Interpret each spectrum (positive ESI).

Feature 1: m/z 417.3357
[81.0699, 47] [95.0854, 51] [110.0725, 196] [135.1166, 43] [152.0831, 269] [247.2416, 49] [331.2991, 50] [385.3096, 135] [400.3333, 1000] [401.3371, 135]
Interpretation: Best ion formula, uncertain: C27H45O3+. Confidence 0.66. Elutes at 527 s.
Ranked candidates for C27H44O3 [M+H]+: CC(C)CCCC(C)C1CCC2C3CC(=O)C4=CC(O)C(O)CC4(C)C3CCC12C: 8% | C=C1CCC(O)(OO)CC1=CC=C1CCCC2(C)C1CCC2C(C)CCCC(C)C: 5% | Calcitriol, C=C1C(=CC=C2CCCC3(C)C2CCC3C(C)CCCC(C)(C)O)CC(O)CC1O: 4% | 5-hydroxy-5a-cholestane-3,6-dione, CC(C)CCCC(C)C1CCC2C3CC(=O)C4(O)CC(=O)CCC4(C)C3CCC12C: 4% | C=C1CCC(O)C(O)C1=CC=C1CCCC2(C)C1CCC2C(C)CCCC(C)(C)O: 3% | none of these: 76%
Fragment ions: 400.3333 C27H44O2+• | 385.3096 C26H41O2+ loss of CH4O | 331.2991 C23H39O+ loss of C4H6O2 | 247.2416 C18H31+ loss of C9H14O3 | 152.0831 C9H12O2+• | 135.1166 C10H15+ | 95.0854 C7H11+ | 81.0699 C6H9+

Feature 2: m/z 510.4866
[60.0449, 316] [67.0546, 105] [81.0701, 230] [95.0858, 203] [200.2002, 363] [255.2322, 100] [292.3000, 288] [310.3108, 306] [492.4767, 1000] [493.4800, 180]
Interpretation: Likely the lipid Cer 32:1;O2 (C32H63NO3, [M+H]+). Confidence 0.71. Elutes at 566 s.
Fragment ions: 492.4767 C32H62NO2+ loss of H2O | 310.3108 C20H40NO+ | 292.3000 C20H38N+ | 255.2322 C16H31O2+ | 200.2002 C12H26NO+ | 95.0858 C7H11+ | 81.0701 C6H9+ | 67.0546 C5H7+ | 60.0449 C2H6NO+

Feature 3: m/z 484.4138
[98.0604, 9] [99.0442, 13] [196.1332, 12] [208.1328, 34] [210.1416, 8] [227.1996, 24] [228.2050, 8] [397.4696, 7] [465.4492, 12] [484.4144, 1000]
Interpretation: Tentative formulas, best first: C32H54NO2+ (64% of fragment height). The first would be C32H53NO2 as [M+H]+. If C32H54NO2+: fragment formulas: 227.1996 C14H27O2+, 208.1328 C12H18NO2+, 196.1332 C11H18NO2+, 99.0442 C5H7O2+, 98.0604 C5H8NO+. Elutes at 540 s.

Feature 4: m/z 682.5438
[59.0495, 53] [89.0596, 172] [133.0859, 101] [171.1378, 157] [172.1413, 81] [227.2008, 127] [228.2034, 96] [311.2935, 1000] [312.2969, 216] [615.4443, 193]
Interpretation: Small ions: 171.1378 C10H19O2+, 89.0596 C4H9O2+, 59.0495 C3H7O+. Elutes at 513 s.

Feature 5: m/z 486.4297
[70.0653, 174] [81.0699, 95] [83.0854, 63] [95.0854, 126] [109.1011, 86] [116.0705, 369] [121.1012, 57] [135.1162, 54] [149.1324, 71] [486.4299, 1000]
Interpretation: Tentatively CC(C)CCCC(C)C1CCC2C3CCC4CC(N5CCCC5C(=O)O)CCC4(C)C3CCC12C or a related isomer (C32H55NO2, [M+H]+). Class: Steroids and steroid derivatives. Confidence 0.52. Elutes at 529 s.
Ranked candidates for C32H55NO2 [M+H]+: CC(C)CCCC(C)C1CCC2C3CCC4CC(N5CCCC5C(=O)O)CCC4(C)C3CCC12C: 39% | CC(C)CCCC(C)C1CCC2C3CC=C4CC(NC(C(=O)O)C(C)C)CCC4(C)C3CCC12C: 5% | none of these: 56%
Fragment ions: 486.4299 C32H56NO2+ (precursor) | 149.1324 C11H17+ | 135.1162 C10H15+ | 121.1012 C9H13+ | 116.0705 C5H10NO2+ | 109.1011 C8H13+ | 95.0854 C7H11+ | 83.0854 C6H11+ | 81.0699 C6H9+ | 70.0653 C4H8N+

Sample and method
Organism or sample type: Homo sapiens
MS platform: Q Exactive
Study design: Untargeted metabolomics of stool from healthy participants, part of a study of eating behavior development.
Material: stool
Clinical group: healthy
Method: C18 RP-UHPLC, Q Exactive, positive mode
Extract: ethanol-water (9:1)
Title: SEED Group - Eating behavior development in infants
